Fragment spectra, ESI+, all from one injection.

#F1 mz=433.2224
307.1697 9999 C21H23O2+ (C3H10O5 lost)
361.1790 3073 C24H25O3+ (H8O4 lost)
349.1804 2920 C23H25O3+ (CH8O4 lost)
107.0457 2282
187.1110 2112 C13H15O+
308.1720 1712
379.1889 1343 C24H27O4+ (3 H2O lost)
131.0448 1207
233.0760 1015
433.2264 917
133.0839 886
203.0696 871 C12H11O3+
147.0793 803 C10H11O+
213.1277 785 C15H17O+
Result: Ion formula probably C24H33O7+. tR 181 s.

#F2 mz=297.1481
297.1505 9999 precursor
225.0898 3142 C15H13O2+ (C4H8O lost)
279.1373 2442 C19H19O2+ (H2O lost)
137.0565 2367
135.0418 1268 C8H7O2+ (C11H14O lost)
133.0622 745
295.1576 745
159.0811 574 C11H11O+ (C8H10O2 lost)
107.0470 549 C7H7O+ (C12H14O2 lost)
120.0533 534
280.1414 524
227.1027 514
251.1391 498
251.1066 448 C17H15O2+ (C2H6O lost)
Result: Ion formula probably C19H21O3+. tR 185 s.

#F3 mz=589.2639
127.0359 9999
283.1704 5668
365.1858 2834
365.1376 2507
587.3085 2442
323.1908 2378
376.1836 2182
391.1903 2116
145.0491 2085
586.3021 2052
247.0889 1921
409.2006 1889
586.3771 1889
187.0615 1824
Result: Composition C31H41O11+; not identified further. This ion alone may not settle the call. Much of the strong signal is not assigned to this ion. tR 190 s.

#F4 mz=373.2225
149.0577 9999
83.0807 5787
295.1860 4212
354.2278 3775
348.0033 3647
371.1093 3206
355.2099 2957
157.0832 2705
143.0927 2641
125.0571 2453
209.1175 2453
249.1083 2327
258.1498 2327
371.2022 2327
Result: Ion formula probably C19H33O7+. This ion alone may not settle the call. tR 194 s.

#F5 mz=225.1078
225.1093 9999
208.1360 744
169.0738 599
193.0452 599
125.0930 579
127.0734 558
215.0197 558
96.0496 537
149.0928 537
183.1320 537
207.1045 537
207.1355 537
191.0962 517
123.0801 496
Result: Ion formula probably C10H18NaO4+. This ion alone may not settle the call. tR 196 s.

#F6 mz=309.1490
251.1069 9999 C17H15O2+ (C3H6O lost)
309.1485 5258 precursor
307.1869 4248
219.0805 1839 C16H11O+ (C4H10O2 lost)
252.1092 1505
267.1396 1280 C18H19O2+ (C2H2O lost)
291.2014 931
225.0881 895 C15H13O2+ (C5H8O lost)
291.1340 771 C20H19O2+ (H2O lost)
163.0742 654 C10H11O2+ (C10H10O lost)
267.1008 604 C17H15O3+ (C3H6 lost)
233.0905 589
99.0424 531 C5H7O2+
290.1853 509
Result: Ion formula probably C20H21O3+. tR 201 s.

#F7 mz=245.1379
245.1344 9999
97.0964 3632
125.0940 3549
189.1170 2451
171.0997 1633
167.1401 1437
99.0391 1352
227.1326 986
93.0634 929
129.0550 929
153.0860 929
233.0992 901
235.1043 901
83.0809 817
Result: Ion formula probably C12H21O5+. This spectrum alone may not be enough to confirm it. tR 206 s.

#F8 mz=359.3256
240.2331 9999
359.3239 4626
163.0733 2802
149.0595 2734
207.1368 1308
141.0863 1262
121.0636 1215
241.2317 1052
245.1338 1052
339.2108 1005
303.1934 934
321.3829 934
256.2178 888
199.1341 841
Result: Ion formula probably C20H43N2O3+. This scan alone may not settle the call. tR 217 s.

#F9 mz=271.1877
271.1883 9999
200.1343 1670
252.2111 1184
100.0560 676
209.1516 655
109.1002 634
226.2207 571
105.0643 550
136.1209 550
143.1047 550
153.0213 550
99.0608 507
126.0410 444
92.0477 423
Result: No annotation. tR 218 s.

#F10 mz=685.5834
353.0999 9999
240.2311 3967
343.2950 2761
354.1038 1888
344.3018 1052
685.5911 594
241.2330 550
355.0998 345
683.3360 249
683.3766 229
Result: Ion formula probably C38H77N4O6+. This ion alone may not settle the call. tR 220 s.

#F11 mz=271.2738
240.2296 9999 C15H30NO+ (CH5N lost)
271.2729 6196 precursor
254.2489 1119 C16H32NO+ (NH3 lost)
241.2342 1073
171.0980 514
255.2534 411
97.0627 399
127.0357 319
194.1708 319
230.2553 297
151.1375 285
155.1014 274
211.1163 274
235.1109 274
Result: [M+H]+ of C16H34N2O; a weak lead is putrescine-C12:0, CCCCCCCCCCCC(=O)NCCCCN or something close to it. This scan alone may not settle the call. tR 224 s.

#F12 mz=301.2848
240.2319 9999 C15H30NO+ (C2H7NO lost)
301.2850 2527 precursor
241.2348 1319
Result: [M+H]+ of C17H36N2O2; probably lauramidopropyl dimethylamine oxide, CCCCCCCCCCCC(=O)NCCC[N+](C)(C)[O-] or a near isomer. Likely class: Fatty Acyls. tR 225 s.
Ranked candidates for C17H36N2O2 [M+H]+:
  lauramidopropyl dimethylamine oxide, CCCCCCCCCCCC(=O)NCCC[N+](C)(C)[O-], p=0.76
  not listed, p=0.24

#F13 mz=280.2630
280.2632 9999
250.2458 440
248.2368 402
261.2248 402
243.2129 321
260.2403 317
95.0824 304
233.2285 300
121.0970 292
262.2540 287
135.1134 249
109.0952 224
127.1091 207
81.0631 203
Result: Ion formula probably C18H34NO+. tR 230 s.

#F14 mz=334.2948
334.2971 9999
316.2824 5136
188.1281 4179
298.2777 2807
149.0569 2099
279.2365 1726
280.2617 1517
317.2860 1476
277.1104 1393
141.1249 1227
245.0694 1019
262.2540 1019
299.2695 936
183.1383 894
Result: Ion formula probably C18H40NO4+. tR 230 s.

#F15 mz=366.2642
348.2531 9999 C21H34NO3+ (H2O lost)
366.2632 2861 precursor
364.2220 2157
99.0741 1999
349.2561 1764
229.1428 1646 C12H21O4+ (C9H15N lost)
114.0536 1568 C5H8NO2+
123.0389 1489
175.1567 1451
308.1272 1411
110.0638 1372
185.1287 1372
80.0130 1294 C4H2NO+
122.0817 1294 C4H12NO3+
Result: Ion formula probably C21H36NO4+. tR 234 s.

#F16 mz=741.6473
268.2628 9999 C17H34NO+
371.3267 7509
741.6461 2335 precursor
372.3309 1878
269.2664 1826
373.3334 209
Result: Ion formula probably C42H85N4O6+. tR 240 s.

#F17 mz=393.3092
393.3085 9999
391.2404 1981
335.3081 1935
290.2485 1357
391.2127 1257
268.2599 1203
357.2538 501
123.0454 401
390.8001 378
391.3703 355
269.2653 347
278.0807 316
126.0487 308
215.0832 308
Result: Composition C21H42N2NaO3+; not identified further. This ion alone may not settle the call. tR 241 s.

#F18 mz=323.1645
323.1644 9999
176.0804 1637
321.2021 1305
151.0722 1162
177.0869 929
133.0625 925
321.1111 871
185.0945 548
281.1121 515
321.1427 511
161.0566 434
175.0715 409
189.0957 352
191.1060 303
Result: Composition C21H23O3+; not identified further. This scan alone may not settle the call. tR 244 s.

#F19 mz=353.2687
261.2216 9999 C18H29O+ (C3H8O3 lost)
243.2116 4423 C18H27+ (C3H10O4 lost)
353.2656 3437 precursor
149.1301 3125 C11H17+
163.1432 2812
187.1481 2307 C14H19+ (C7H18O4 lost)
351.2126 2043
191.1454 2019
262.2227 2019
121.0998 1922 C9H13+
135.1119 1803
147.1145 1274 C11H15+
81.0638 1226
163.1102 1202 C11H15O+ (C10H22O3 lost)
Result: A weak lead: MG 18:3, C21H36O4, [M+H]+. tR 253 s.

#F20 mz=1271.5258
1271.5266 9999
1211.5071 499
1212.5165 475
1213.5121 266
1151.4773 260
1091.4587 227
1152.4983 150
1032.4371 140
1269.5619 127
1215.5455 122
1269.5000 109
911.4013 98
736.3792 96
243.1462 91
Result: Losses from the precursor: C2H4O2 to 1211.5071, C6H12O6 to 1091.4587. tR 258 s.

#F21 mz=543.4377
272.2218 9999 C15H30NO3+
90.0505 2824
273.2253 1636
540.1917 562
Result: [2M+H]+ of C15H29NO3; a weak lead is 2-(dodecanoylamino)propanoic acid, CCCCCCCCCCCC(=O)NC(C)C(=O)O or something close to it. This ion alone may not settle the call. tR 260 s.

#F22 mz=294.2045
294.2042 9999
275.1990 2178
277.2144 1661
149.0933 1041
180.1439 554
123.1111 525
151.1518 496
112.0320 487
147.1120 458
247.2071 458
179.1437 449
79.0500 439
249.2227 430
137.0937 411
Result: Ion formula probably C15H29NNaO3+. This ion alone may not settle the call. tR 262 s.

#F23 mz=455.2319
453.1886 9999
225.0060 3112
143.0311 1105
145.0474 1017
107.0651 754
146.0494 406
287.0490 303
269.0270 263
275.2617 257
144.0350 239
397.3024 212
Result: Ion formula probably C20H39O9S+. Much of the strong signal is not assigned to this ion. tR 270 s.

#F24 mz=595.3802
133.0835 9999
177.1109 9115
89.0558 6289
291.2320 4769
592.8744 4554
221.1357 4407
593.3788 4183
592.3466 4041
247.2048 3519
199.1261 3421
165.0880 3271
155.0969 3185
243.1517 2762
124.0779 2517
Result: Ion C31H56NaO9+, likely [M+Na]+ of C31H56O9; structure open. tR 278 s.

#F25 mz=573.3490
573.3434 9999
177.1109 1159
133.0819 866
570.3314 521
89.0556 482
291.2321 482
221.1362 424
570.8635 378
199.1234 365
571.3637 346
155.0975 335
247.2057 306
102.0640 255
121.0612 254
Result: No annotation. tR 279 s.

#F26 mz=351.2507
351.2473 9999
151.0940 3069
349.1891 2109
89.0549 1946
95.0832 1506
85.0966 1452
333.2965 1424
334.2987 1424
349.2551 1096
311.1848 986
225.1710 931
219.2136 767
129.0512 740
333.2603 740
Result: Composition C19H36NaO4+; not identified further. This ion alone may not settle the call. Much of the strong signal is not assigned to this ion. tR 298 s.

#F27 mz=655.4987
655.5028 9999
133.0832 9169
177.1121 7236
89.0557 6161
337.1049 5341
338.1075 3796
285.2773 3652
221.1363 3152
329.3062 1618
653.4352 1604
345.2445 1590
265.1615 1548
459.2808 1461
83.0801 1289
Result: Ion C34H71O11+, likely [M+H]+ of C34H70O11; structure open. tR 314 s.

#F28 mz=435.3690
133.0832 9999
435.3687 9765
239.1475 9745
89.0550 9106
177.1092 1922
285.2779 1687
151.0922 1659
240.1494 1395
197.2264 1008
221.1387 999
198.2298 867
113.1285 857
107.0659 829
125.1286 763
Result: Ion formula probably C24H51O6+. This scan alone may not settle the call. Much of the strong signal is not assigned to this ion. tR 319 s.

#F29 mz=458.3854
188.1267 9999 C9H18NO3+
458.3850 4675 precursor
206.1393 1501 C9H20NO4+
189.1289 760
328.3211 354
147.1130 284
441.3787 280
455.3918 262
456.3555 255
439.3497 251
423.3516 244
109.0992 221
456.3164 207
Result: Ion formula probably C26H52NO5+. This scan alone may not settle the call. tR 333 s.

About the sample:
Organism: Homo sapiens
MS platform: maXis
Study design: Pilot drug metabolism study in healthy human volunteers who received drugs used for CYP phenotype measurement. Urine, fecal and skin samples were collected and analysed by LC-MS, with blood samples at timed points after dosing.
Material: skin
Clinical group: healthy
Title: DrugMetabolism
Keywords: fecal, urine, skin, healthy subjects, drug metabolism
